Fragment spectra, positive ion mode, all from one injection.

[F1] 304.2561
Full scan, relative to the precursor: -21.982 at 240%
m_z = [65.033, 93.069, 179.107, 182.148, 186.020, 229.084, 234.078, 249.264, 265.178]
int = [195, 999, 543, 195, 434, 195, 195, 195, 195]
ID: Ion formula probably C18H35NNaO+. Another ion of the same compound would help confirm this. Much of the strong signal is not assigned to this ion. Eluted at 27.1 min. Energy setting: 20.

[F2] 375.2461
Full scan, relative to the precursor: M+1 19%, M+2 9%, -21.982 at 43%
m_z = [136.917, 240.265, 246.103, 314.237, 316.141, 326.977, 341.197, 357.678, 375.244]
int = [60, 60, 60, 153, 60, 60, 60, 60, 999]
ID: Ion formula probably C21H36NaO4+. Another ion of the same compound would help confirm this. Eluted at 27.1 min. Energy setting: 20.

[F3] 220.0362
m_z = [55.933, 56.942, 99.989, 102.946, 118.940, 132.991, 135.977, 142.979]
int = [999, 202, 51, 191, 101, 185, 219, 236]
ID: Reads as inorganic or metal-containing ion. Estimated probability 0.65. Eluted at 27.1 min. Energy setting: 20.

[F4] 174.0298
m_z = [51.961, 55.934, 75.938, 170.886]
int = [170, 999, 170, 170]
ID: Reads as inorganic or metal-containing ion. Estimated probability 0.65. Eluted at 27.1 min. Energy setting: 20.

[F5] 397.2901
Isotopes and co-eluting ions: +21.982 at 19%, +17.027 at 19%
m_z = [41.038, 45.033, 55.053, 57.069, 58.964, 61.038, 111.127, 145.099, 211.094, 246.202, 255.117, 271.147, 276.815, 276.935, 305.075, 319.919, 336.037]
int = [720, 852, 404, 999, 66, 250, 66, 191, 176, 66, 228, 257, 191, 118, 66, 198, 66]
ann = ["C3H5+", "C2H5O+", "C4H7+", "C4H9+", "", "", "", "C11H13+", "C11H15O4+", "", "", "", "", "", "", "", ""]
ID: Ion formula probably C23H41O5+. This scan alone may not settle the call. Estimated probability 0.80. Eluted at 27.1 min. Energy setting: 20.
Chance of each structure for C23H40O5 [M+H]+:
  nonoxynol 4, CCCCCCCCCc1ccc(OCCOCCOCCOCCO)cc1, p=14%
  CC(C)CCCCCCc1ccc(OCCOCCOCCOCCO)cc1, p=11%
  none of these, p=75%

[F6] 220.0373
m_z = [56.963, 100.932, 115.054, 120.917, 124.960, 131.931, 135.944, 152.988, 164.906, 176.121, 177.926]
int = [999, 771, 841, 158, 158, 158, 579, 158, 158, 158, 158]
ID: Reads as inorganic or metal-containing ion. Estimated probability 0.65. Eluted at 27.1 min. Energy setting: 20.

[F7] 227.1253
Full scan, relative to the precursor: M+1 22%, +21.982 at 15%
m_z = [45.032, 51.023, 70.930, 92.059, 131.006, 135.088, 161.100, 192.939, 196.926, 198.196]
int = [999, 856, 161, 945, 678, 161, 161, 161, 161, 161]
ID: Fragments with one fitting formula: 45.032 C2H5O+. Eluted at 27.1 min. Energy setting: 20.

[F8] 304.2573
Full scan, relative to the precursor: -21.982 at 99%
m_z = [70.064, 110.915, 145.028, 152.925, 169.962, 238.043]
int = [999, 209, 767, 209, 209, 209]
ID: Ion formula probably C18H35NNaO+. Another ion of the same compound would help confirm this. Eluted at 27.1 min. Energy setting: 20.

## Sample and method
Organism or sample type: Homo sapiens
Acquired on: Bruker TIMS tof MS
This injection: extract: FASP filtrate; material: urine; factor: Metabolite peak Area; sample source: Urine
Dataset: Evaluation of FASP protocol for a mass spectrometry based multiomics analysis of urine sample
